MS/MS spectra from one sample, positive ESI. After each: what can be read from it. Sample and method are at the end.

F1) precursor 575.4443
171.106 15
171.137 79 C10H19O2+
172.137 39
199.168 52 C12H23O2+
200.175 19
217.115 12
227.197 47
228.205 10
229.200 19
255.230 100 C16H31O2+
256.216 11
256.236 11
261.110 9
277.213 16
277.241 13
319.201 14
337.114 10
397.247 10
Interpretation: [M+H]+ of C32H62O8; a weak lead is CCCCCCCCCCCC(=O)OCCOCCOCCOCCOCCOC(=O)CCCCCCCCC or something close to it. This scan alone may not settle the call. Confidence 0.64. tR 8.8 min.
Ranked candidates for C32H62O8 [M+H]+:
  CCCCCCCCCCCC(=O)OCCOCCOCCOCCOCCOC(=O)CCCCCCCCC, p=0.64
  other, p=0.36

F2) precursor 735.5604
171.138 10 C10H19O2+
199.169 9 C12H23O2+
227.200 100 C14H27O2+
228.203 15
255.231 10 C16H31O2+
283.263 12 C18H35O2+
284.269 3
Interpretation: Best ion formula, uncertain: C40H79O11+. This scan alone may not settle the call. Confidence 0.83. tR 9.0 min.

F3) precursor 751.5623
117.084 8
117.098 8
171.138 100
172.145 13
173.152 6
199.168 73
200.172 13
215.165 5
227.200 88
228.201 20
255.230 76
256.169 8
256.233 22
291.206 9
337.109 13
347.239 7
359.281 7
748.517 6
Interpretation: Tentative formulas, best first: C44H80O7P+ 0.22. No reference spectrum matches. tR 8.6 min.

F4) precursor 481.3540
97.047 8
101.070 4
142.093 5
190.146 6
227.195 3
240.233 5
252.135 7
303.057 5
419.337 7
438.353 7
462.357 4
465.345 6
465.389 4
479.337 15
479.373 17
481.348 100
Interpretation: Precursor loses HNCO to 438.353. Fragments with one fitting formula: 101.070 C4H9N2O+. Formula: undetermined. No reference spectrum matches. tR 8.4 min.

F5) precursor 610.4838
228.189 3
254.223 2
255.148 3
293.021 2
293.207 2
311.294 100 C20H39O2+
312.305 13
313.300 3
331.246 2
459.261 3
589.274 3
591.556 3
593.458 19 C32H65O9+ (loss of NH3)
594.455 5 C31H64NO9+ (loss of CH4)
608.447 2
610.488 30 C32H68NO9+ precursor
Interpretation: [M+NH4]+ of C32H64O9; a weak lead is CCCCCCCCCCCCCCCCCC(=O)OCCOCCOCCOCCOCCOCCOCCO or something close to it. Confidence 0.54. tR 8.1 min.
Ranked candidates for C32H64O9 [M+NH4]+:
  CCCCCCCCCCCCCCCCCC(=O)OCCOCCOCCOCCOCCOCCOCCO, p=0.54
  other, p=0.46

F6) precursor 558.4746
115.116 11
117.090 14 C6H13O2+
163.087 10
171.135 10
173.146 17
175.138 16
194.140 10 C8H20NO4+
198.181 33
199.178 8
226.171 12
226.215 100 C14H28NO+
227.200 24 C14H27O2+
233.180 9
254.244 12
255.224 8
282.276 16
376.292 12
558.474 47 C32H64NO6+ precursor
Interpretation: Best ion formula, uncertain: C32H64NO6+. This scan alone may not settle the call. Confidence 0.79. tR 8.6 min.

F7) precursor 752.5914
171.136 3
199.168 7 C12H23O2+
227.167 11
227.200 100 C14H27O2+
228.168 3
228.206 15
229.212 2
255.224 5
283.258 11
323.284 2
711.966 3
752.585 44 C40H82NO11+ precursor
Interpretation: Likely formula C40H78O11 ([M+NH4]+, ion C40H82NO11+). This scan alone may not settle the call. Confidence 0.78. tR 9.1 min.
Ranked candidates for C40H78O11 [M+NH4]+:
  CCCCCCCCCCCC(=O)OCCOCCOCCOCCOCCOCCOCCOCCOC(=O)CCCCCCCCCCC, p=0.37
  CCCCCCCCCCCCCC(=O)OCCOCCOCCOCCOCCOCCOCCOCCOC(=O)CCCCCCCCC (in silico), p=0.04
  other, p=0.59

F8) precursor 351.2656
98.962 23
98.985 100
113.135 3
116.993 9
151.112 4
211.116 21
239.098 4
239.142 7 C15H20NaO+ (loss of C8H16)
245.241 5
277.192 3
277.221 6
333.259 6
333.307 3
334.307 2
349.219 3
349.244 7
349.269 6
Interpretation: Best ion formula, uncertain: C23H36NaO+. This ion alone may not settle the call. Confidence 0.76. tR 7.8 min.

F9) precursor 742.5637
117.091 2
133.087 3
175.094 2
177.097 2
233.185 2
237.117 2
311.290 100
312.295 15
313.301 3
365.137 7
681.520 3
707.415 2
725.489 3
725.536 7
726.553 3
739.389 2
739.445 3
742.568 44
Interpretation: Best ion formula, uncertain: C42H81NO7P+. This scan alone may not settle the call. Some main peaks are unassigned, so the spectrum may be mixed. tR 8.1 min.

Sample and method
Source: Homo sapiens
Mass spectrometer: maXis
Sample: method: reverse phase C18, positive ESI, maXis II; material: skin swab; treatment: decomposition of donor body outdoors; clinical group: deceased; extract: 80% methanol
Title: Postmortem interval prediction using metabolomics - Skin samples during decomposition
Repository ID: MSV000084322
